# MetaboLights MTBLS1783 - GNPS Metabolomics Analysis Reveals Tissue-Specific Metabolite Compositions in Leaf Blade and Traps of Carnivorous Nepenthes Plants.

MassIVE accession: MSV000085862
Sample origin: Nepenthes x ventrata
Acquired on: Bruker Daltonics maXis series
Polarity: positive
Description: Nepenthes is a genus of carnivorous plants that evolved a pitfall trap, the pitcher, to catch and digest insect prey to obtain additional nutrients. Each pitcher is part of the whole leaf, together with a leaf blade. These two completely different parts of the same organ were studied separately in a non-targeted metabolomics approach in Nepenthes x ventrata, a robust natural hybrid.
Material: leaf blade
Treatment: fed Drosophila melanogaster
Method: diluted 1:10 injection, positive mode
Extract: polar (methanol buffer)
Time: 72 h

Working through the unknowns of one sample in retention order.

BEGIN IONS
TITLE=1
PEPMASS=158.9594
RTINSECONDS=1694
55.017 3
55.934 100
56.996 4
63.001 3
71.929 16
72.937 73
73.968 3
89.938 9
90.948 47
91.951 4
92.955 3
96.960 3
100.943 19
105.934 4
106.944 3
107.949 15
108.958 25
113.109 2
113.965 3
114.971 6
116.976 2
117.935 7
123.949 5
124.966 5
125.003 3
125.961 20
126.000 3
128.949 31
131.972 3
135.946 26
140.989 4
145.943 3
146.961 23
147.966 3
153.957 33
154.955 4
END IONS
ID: Reads as inorganic or metal-containing ion.

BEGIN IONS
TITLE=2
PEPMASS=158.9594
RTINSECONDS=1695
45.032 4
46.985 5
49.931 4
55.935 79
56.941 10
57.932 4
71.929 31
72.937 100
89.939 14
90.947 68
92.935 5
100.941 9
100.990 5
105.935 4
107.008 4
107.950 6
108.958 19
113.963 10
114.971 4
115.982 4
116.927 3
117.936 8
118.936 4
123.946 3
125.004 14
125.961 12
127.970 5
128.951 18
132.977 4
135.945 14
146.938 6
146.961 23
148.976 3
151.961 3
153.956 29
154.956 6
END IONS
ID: Reads as inorganic or metal-containing ion.

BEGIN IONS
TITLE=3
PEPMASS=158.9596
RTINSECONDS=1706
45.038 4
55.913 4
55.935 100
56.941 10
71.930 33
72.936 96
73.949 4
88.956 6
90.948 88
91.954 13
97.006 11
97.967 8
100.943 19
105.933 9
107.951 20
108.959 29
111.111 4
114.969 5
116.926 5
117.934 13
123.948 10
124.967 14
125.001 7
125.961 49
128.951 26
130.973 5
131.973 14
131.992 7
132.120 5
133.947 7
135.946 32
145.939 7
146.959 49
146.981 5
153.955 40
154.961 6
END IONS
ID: Reads as inorganic or metal-containing ion.

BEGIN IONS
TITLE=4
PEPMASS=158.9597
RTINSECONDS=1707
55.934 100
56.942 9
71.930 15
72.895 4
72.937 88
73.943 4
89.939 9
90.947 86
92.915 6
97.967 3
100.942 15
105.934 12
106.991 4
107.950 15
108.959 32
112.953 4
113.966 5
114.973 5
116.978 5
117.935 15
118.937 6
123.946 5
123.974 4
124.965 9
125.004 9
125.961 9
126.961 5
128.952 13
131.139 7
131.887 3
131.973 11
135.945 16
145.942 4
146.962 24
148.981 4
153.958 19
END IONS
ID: Reads as inorganic or metal-containing ion.

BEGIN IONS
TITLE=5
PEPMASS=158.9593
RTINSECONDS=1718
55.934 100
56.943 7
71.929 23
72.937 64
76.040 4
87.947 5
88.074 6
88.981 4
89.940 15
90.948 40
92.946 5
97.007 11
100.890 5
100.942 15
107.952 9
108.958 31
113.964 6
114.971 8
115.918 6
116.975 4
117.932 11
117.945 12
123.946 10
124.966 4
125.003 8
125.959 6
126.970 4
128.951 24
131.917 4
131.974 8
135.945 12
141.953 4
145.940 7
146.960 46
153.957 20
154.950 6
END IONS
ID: Reads as inorganic or metal-containing ion.

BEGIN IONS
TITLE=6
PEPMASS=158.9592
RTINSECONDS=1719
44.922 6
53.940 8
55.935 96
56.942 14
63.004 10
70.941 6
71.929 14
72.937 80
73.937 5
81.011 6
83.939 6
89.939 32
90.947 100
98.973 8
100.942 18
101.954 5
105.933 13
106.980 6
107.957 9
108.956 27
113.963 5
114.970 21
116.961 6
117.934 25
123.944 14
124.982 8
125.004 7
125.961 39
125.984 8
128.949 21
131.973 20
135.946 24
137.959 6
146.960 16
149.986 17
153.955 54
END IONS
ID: Reads as inorganic or metal-containing ion.

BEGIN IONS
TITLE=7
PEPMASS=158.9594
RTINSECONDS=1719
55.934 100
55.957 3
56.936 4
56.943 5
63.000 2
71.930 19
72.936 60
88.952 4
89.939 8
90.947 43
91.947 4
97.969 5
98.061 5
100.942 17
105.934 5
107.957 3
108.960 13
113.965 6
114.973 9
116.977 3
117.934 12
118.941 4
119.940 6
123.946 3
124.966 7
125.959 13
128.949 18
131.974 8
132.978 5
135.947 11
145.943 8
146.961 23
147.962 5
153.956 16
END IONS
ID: Reads as inorganic or metal-containing ion.

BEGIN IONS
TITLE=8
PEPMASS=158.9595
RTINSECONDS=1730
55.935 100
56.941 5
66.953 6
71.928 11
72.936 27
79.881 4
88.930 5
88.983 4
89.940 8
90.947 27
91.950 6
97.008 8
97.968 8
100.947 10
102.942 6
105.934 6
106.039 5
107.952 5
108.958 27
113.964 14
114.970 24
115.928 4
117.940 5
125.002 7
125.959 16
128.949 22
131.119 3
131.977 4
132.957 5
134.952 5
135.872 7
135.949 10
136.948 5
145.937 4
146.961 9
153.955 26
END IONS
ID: Reads as inorganic or metal-containing ion.

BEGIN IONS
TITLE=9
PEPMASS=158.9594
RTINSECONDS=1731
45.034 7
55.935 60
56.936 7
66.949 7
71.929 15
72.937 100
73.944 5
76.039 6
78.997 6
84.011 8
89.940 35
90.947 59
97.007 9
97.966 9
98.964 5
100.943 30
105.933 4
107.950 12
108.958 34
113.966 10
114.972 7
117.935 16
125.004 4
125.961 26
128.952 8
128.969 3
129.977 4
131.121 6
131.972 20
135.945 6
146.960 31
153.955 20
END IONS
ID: Reads as inorganic or metal-containing ion.

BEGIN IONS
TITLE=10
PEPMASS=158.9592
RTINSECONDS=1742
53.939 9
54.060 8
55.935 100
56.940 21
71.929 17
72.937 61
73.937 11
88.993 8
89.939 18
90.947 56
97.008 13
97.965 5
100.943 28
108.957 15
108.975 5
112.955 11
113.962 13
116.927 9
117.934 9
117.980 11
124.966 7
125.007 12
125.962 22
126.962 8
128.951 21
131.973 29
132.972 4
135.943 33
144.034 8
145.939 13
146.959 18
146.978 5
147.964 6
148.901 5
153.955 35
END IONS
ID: Reads as inorganic or metal-containing ion.

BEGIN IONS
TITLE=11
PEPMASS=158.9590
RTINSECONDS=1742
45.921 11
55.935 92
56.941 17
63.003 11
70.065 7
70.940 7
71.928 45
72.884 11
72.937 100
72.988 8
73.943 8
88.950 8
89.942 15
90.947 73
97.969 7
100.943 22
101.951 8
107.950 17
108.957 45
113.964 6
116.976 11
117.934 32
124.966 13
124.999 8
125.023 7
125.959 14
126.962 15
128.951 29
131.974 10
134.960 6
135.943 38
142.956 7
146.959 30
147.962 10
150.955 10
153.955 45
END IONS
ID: Reads as inorganic or metal-containing ion.

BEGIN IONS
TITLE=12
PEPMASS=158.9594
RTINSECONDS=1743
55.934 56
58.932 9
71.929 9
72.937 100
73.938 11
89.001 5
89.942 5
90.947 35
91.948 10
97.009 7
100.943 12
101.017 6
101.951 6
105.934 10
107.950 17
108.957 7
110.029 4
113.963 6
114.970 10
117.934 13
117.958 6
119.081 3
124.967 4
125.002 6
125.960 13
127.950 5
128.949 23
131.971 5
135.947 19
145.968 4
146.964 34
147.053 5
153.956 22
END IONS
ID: Reads as inorganic or metal-containing ion.

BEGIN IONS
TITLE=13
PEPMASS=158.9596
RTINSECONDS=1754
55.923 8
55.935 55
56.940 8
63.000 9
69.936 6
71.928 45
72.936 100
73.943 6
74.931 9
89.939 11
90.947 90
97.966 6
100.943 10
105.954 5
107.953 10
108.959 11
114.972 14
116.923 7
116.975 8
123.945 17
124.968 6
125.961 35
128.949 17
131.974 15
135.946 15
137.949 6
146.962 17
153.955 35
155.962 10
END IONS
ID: Reads as inorganic or metal-containing ion.

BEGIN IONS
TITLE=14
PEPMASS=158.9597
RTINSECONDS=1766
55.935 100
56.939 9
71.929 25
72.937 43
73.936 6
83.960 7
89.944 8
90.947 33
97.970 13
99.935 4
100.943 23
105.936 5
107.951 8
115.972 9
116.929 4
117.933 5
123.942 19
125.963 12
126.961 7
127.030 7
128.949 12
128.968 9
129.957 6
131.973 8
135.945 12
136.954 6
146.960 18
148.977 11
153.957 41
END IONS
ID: Reads as inorganic or metal-containing ion.

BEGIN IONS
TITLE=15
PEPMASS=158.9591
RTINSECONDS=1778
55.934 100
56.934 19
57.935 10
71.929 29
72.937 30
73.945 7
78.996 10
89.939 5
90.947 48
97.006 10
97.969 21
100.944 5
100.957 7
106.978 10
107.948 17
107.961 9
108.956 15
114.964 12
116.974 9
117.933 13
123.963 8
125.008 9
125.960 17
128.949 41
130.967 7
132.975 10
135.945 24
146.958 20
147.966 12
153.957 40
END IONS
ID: Reads as inorganic or metal-containing ion.

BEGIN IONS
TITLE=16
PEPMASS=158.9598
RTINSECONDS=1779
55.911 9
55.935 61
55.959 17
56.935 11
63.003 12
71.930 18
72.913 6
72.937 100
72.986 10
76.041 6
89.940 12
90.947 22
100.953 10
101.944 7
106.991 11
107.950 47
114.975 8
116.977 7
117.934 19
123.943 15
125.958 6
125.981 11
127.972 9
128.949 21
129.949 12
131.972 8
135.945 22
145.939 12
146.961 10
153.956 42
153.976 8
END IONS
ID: Reads as inorganic or metal-containing ion.
